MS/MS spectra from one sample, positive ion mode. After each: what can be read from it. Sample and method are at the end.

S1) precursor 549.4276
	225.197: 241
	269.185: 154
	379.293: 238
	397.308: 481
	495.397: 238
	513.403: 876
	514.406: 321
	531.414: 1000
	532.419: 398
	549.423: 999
Losses from the precursor: H2O to 531.414, 3 H2O to 495.397. Formula candidates: C32H57N2O5+ 0.55. The first would be C32H56N2O5 as [M+H]+. Elutes at 242 s.

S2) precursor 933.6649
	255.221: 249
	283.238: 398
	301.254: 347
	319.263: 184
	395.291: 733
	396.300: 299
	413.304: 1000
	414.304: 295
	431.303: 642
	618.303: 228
Ion C54H93O12+, likely [2M+H]+ of C27H46O6; structure open. Class: Steroids and steroid derivatives. This ion alone may not settle the call. Elutes at 267 s.

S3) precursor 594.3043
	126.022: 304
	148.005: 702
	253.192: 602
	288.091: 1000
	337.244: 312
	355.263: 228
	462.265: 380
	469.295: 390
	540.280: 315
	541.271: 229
Losses from the precursor: C5H8O4 to 462.265. Ion C29H49NNaO8S+, likely [M+Na]+ of C29H49NO8S; structure open. A better scan would help confirm this. Elutes at 224 s.

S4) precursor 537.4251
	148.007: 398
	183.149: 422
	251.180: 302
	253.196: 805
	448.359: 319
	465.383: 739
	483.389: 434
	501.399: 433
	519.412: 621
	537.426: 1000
Losses from the precursor: H2O to 519.412. Best ion formula, uncertain: C31H57N2O5+. Elutes at 254 s.
Candidates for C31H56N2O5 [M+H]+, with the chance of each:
- CCCCCCCC(O)CCCCCCC(C(=O)O)C(O)CC(CNC)C1(O)CCCC1Cc1ccc[nH]1 15%
- CCCCCCCC(O)CCCCCCC(C(=O)O)C(O)CC(CNC)C1(O)CCC(Cc2cc[nH]c2)C1 5%
- CC(CCCC(C)C1CCC2C3C(O)CC4CC(O)C(O)CC4(C)C3CC(O)C12C)C(=O)NCCCCN (in silico) 3%
- something else 77%

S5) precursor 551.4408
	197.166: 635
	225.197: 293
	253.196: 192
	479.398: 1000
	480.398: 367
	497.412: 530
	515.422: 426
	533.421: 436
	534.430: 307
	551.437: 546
Losses from the precursor: 2 H2O to 515.422, 3 H2O to 497.412. Best ion formula, uncertain: C32H59N2O5+. Elutes at 229 s.

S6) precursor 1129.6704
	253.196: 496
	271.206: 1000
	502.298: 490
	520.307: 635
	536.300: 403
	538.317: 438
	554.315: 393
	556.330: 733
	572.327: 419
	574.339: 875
Best ion formula, uncertain: C58H101N2O15S2+. This ion alone may not settle the call. Much of the strong signal is not assigned to this ion. Elutes at 254 s.

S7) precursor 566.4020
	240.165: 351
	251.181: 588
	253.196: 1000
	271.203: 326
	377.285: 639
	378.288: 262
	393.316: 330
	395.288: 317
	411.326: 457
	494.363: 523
Ion C32H56NO7+, likely [M+H]+ of C32H55NO7; structure open. Class: Steroids and steroid derivatives. A better scan would help confirm this. Elutes at 267 s.

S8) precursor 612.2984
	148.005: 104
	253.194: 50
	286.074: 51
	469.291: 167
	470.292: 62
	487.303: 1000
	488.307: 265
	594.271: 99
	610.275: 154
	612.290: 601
Tentatively CC(CCC(O)C(C)C(=O)NCCS(=O)(=O)O)C1CCC2C3C(O)CC4CC(O)CCC4(C)C3CC(O)C12C or a related isomer (C29H51NO8S, [M+K]+). This ion alone may not settle the call. Elutes at 249 s.

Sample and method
Source given for the study: animalia
Acquired on: maXis
Preparation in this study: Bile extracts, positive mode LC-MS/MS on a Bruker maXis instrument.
Method: positive mode LC-MS/MS, maXis
Material: bile
Title: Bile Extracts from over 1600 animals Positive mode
Tags: Bile Acids, Animals, Bile Salts
